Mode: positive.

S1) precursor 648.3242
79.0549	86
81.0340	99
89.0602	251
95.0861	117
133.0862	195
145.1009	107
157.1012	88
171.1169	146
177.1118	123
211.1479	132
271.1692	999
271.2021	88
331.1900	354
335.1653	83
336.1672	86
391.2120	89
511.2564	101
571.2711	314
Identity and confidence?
By mass alone: 171.1169 C13H15+, 157.1012 C12H13+, 145.1009 C11H13+, 95.0861 C7H11+, 89.0602 C4H9O2+, 81.0340 C5H5O+, 79.0549 C6H7+. Possible markers: 89.0602 (polyethylene glycol unit). Retention time: 6.1 min.

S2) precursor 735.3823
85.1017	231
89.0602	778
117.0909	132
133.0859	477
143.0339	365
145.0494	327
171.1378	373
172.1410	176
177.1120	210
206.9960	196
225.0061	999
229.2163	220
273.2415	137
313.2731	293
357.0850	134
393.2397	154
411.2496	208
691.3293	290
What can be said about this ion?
By mass alone: 89.0602 C4H9O2+, 85.1017 C6H13+. Possible markers: 89.0602 (polyethylene glycol unit). Retention time: 6.0 min.

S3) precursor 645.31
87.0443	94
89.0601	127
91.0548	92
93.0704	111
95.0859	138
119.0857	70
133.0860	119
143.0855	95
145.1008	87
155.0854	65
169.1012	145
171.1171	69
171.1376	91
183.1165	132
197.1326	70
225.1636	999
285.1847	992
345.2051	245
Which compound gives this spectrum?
By mass alone: 171.1171 C13H15+, 169.1012 C13H13+, 155.0854 C12H11+, 145.1008 C11H13+, 143.0855 C11H11+, 119.0857 C9H11+, 95.0859 C7H11+, 93.0704 C7H9+, 91.0548 C7H7+, 89.0601 C4H9O2+, 87.0443 C4H7O2+. Retention time: 6.1 min.

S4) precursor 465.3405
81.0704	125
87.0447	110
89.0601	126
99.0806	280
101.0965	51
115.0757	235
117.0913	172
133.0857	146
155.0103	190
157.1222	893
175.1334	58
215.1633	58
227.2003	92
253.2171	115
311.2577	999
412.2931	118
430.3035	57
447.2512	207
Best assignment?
By mass alone: 117.0913 C6H13O2+, 115.0757 C6H11O2+, 101.0965 C6H13O+, 89.0601 C4H9O2+, 87.0447 C4H7O2+, 81.0704 C6H9+. Retention time: 6.0 min.

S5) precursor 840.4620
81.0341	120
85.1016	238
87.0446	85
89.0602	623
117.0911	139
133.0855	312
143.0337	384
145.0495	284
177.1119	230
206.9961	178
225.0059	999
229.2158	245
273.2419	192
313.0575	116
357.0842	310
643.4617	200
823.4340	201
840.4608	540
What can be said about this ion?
By mass alone: 89.0602 C4H9O2+, 87.0446 C4H7O2+, 85.1016 C6H13+, 81.0341 C5H5O+. Possible markers: 89.0602 (polyethylene glycol unit). Retention time: 6.0 min.

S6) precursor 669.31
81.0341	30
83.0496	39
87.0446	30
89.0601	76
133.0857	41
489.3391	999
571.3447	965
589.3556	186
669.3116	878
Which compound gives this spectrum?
By mass alone: 89.0601 C4H9O2+. Retention time: 5.9 min.

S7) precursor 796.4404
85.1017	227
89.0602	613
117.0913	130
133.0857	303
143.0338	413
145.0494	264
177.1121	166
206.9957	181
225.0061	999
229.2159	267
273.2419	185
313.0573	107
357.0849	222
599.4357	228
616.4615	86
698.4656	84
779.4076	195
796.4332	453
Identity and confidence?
By mass alone: 117.0913 C6H13O2+, 89.0602 C4H9O2+, 85.1017 C6H13+. Possible markers: 89.0602 (polyethylene glycol unit). Retention time: 6.0 min.

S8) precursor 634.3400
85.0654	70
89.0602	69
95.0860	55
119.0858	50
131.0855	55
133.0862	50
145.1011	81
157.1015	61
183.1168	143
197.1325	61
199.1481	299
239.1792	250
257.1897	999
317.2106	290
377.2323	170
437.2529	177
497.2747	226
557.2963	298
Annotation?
By mass alone: 157.1015 C12H13+, 145.1011 C11H13+, 131.0855 C10H11+, 119.0858 C9H11+, 95.0860 C7H11+, 89.0602 C4H9O2+, 85.0654 C5H9O+. Retention time: 6.0 min.

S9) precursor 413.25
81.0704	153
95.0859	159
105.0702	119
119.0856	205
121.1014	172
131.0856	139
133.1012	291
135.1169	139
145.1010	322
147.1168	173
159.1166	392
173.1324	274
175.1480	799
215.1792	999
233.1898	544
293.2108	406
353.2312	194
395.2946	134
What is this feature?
By mass alone: 173.1324 C13H17+, 159.1166 C12H15+, 147.1168 C11H15+, 145.1010 C11H13+, 135.1169 C10H15+, 131.0856 C10H11+, 121.1014 C9H13+, 119.0856 C9H11+, 105.0702 C8H9+, 95.0859 C7H11+, 81.0704 C6H9+. Retention time: 6.0 min.

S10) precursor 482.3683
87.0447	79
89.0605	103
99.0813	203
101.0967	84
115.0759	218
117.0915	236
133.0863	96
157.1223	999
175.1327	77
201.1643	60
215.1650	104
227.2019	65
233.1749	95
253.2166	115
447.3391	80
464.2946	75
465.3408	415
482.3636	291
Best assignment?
By mass alone: 117.0915 C6H13O2+, 115.0759 C6H11O2+, 101.0967 C6H13O+, 99.0813 C6H11O+, 89.0605 C4H9O2+, 87.0447 C4H7O2+. Retention time: 6.1 min.

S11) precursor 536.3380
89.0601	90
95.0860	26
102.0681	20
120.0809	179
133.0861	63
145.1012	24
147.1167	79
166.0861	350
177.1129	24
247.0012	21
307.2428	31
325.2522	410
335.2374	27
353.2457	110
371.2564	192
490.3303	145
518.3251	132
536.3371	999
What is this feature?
By mass alone: 147.1167 C11H15+, 145.1012 C11H13+, 120.0809 C8H10N+, 95.0860 C7H11+, 89.0601 C4H9O2+. Possible markers: 120.0809 (phenylalanine immonium), 89.0601 (polyethylene glycol unit). Retention time: 6.1 min.

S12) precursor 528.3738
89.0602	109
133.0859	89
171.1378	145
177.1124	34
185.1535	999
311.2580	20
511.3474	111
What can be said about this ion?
By mass alone: 89.0602 C4H9O2+. Retention time: 6.0 min.

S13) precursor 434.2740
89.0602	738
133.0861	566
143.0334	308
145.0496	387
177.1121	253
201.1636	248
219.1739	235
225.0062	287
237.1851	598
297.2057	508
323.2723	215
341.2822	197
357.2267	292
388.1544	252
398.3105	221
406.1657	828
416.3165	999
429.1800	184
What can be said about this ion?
By mass alone: 89.0602 C4H9O2+. Possible markers: 89.0602 (polyethylene glycol unit). Retention time: 6.0 min.

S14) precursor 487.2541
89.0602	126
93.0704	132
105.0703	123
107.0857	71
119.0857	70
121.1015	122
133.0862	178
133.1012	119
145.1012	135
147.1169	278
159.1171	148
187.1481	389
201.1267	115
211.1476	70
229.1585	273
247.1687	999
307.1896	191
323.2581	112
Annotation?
By mass alone: 159.1171 C12H15+, 147.1169 C11H15+, 145.1012 C11H13+, 121.1015 C9H13+, 119.0857 C9H11+, 107.0857 C8H11+, 105.0703 C8H9+, 93.0704 C7H9+, 89.0602 C4H9O2+. Retention time: 6.1 min.

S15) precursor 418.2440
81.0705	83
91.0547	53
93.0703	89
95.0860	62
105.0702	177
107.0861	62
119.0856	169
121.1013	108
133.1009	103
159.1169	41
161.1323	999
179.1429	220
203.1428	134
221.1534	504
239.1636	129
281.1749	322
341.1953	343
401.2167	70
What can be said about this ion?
By mass alone: 161.1323 C12H17+, 121.1013 C9H13+, 119.0856 C9H11+, 107.0861 C8H11+, 105.0702 C8H9+, 95.0860 C7H11+, 93.0703 C7H9+, 91.0547 C7H7+, 81.0705 C6H9+. Retention time: 6.0 min.

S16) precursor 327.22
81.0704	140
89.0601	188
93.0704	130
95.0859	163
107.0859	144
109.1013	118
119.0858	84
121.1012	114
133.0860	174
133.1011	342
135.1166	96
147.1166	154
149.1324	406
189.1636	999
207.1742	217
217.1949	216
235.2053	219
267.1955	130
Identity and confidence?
By mass alone: 149.1324 C11H17+, 147.1166 C11H15+, 135.1166 C10H15+, 121.1012 C9H13+, 119.0858 C9H11+, 109.1013 C8H13+, 107.0859 C8H11+, 95.0859 C7H11+, 93.0704 C7H9+, 89.0601 C4H9O2+, 81.0704 C6H9+. Possible markers: 89.0601 (polyethylene glycol unit). Retention time: 6.1 min.

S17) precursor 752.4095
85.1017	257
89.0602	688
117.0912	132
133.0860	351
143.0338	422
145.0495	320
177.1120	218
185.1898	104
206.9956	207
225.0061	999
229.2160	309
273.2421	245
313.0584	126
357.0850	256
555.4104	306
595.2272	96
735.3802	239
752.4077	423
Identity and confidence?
By mass alone: 89.0602 C4H9O2+, 85.1017 C6H13+. Possible markers: 89.0602 (polyethylene glycol unit). Retention time: 6.0 min.

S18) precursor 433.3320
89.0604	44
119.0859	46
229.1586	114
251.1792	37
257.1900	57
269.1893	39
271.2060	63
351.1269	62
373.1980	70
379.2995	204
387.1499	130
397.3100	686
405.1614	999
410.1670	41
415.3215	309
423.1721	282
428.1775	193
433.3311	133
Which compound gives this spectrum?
No annotation. Retention time: 6.1 min.

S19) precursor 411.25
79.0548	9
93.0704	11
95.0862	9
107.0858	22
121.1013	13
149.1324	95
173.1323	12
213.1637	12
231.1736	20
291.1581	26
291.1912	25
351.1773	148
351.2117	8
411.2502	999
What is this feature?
By mass alone: 173.1323 C13H17+, 149.1324 C11H17+, 121.1013 C9H13+, 107.0858 C8H11+, 95.0862 C7H11+, 93.0704 C7H9+, 79.0548 C6H7+. Retention time: 6.0 min.

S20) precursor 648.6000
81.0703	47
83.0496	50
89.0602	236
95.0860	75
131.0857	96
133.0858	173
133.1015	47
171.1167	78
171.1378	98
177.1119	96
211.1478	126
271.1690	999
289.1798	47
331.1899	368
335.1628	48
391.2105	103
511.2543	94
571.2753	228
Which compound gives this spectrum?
By mass alone: 171.1167 C13H15+, 131.0857 C10H11+, 95.0860 C7H11+, 89.0602 C4H9O2+. Possible markers: 89.0602 (polyethylene glycol unit). Retention time: 6.1 min.

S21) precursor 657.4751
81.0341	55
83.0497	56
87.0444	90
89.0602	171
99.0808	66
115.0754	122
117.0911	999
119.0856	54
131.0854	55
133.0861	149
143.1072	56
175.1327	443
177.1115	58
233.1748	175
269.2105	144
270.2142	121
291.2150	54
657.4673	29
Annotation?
By mass alone: 143.1072 C8H15O2+, 131.0854 C10H11+, 119.0856 C9H11+, 99.0808 C6H11O+, 89.0602 C4H9O2+, 87.0444 C4H7O2+, 83.0497 C5H7O+, 81.0341 C5H5O+. Possible markers: 89.0602 (polyethylene glycol unit). Retention time: 6.0 min.

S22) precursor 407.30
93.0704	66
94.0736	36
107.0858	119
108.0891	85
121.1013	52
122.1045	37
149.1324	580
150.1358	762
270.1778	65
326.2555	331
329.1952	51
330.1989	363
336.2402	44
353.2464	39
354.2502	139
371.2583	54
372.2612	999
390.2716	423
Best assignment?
By mass alone: 149.1324 C11H17+, 121.1013 C9H13+, 107.0858 C8H11+, 93.0704 C7H9+. Retention time: 6.0 min.

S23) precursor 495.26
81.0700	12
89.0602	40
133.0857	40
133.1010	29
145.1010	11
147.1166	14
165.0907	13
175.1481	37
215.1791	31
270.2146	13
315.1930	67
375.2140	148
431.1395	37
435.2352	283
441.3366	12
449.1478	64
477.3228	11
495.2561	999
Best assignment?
By mass alone: 89.0602 C4H9O2+. Retention time: 6.1 min.

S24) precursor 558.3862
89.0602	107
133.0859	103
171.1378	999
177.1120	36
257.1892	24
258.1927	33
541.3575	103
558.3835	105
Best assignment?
By mass alone: 89.0602 C4H9O2+. Retention time: 6.0 min.

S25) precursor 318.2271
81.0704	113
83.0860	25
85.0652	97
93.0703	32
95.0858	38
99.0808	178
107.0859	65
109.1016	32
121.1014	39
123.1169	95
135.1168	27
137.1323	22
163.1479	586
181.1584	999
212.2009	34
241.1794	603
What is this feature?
By mass alone: 123.1169 C9H15+, 107.0859 C8H11+, 99.0808 C6H11O+, 85.0652 C5H9O+, 81.0704 C6H9+. Retention time: 5.9 min.

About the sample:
Organism: Homo sapiens
Mass spectrometer: Q Exactive
Sample: method: Q Exactive; material: feces
Title: AMG SeedGrant
Accession: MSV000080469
